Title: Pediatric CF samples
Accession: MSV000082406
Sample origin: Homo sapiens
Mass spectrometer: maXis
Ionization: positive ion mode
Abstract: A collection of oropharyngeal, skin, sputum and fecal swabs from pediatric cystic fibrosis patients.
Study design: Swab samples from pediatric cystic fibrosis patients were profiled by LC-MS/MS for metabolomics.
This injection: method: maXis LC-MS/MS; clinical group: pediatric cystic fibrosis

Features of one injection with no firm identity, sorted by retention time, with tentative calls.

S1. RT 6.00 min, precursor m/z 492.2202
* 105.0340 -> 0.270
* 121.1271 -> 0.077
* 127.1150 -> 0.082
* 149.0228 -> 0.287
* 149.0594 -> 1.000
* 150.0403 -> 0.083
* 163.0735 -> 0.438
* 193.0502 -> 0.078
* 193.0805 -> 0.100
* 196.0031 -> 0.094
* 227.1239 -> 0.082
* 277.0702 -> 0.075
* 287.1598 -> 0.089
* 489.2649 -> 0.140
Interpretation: Likely formula C25H30O9 ([M+NH4]+, ion C25H34NO9+). This scan alone may not settle the call.
Peak formulas, by exact mass: 105.0340: C7H5O+ | 149.0228: C8H5O3+ | 149.0594: C9H9O2+ | 277.0702: C14H13O6+

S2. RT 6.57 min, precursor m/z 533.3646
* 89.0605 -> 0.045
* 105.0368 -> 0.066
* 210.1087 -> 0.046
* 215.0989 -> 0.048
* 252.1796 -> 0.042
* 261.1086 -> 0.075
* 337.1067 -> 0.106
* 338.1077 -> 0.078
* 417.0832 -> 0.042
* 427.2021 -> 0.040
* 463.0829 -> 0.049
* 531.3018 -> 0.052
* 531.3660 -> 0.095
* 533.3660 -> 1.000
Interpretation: No formula scored well. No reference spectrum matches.

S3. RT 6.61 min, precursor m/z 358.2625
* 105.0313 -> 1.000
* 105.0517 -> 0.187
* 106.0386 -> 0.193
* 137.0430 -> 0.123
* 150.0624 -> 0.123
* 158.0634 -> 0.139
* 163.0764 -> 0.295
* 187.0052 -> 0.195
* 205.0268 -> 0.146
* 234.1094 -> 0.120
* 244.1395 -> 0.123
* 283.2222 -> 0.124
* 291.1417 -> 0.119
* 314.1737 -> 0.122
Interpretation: No formula scored well. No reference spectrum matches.

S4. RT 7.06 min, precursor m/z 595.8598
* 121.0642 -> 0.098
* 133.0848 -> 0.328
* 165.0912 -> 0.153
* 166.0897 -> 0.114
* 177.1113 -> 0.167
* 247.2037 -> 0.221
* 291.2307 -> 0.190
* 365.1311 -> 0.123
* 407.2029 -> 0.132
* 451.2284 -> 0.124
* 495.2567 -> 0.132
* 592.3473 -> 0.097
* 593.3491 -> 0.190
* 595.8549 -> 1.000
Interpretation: Low-mass fragments fit 165.0912 C10H13O2+. No formula scored well. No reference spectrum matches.

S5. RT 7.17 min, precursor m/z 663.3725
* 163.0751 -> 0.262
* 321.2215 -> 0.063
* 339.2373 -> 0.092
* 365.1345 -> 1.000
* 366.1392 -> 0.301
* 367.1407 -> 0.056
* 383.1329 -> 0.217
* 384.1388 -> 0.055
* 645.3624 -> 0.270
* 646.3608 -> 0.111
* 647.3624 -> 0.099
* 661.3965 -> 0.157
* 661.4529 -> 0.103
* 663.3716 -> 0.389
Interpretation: Losses from the precursor: H2O to 645.3624. Formula candidates: C37H51N4O7+, score 0.18. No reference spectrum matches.

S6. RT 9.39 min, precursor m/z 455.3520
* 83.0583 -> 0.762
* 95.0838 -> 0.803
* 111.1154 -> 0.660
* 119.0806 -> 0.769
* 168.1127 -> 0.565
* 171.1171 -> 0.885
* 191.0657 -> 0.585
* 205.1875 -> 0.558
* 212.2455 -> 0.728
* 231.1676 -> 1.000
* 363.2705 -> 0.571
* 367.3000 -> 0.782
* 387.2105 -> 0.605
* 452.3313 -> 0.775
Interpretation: Best ion formula, uncertain: C30H47O3+. This scan alone may not settle the call. Much of the strong signal is not assigned to this ion.

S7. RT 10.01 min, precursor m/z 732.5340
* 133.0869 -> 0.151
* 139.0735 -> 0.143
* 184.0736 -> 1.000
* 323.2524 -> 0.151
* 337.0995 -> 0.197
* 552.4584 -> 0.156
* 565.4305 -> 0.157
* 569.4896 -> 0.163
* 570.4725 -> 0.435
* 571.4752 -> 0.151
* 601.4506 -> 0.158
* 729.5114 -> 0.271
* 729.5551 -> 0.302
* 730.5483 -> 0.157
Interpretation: No formula scored well. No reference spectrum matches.
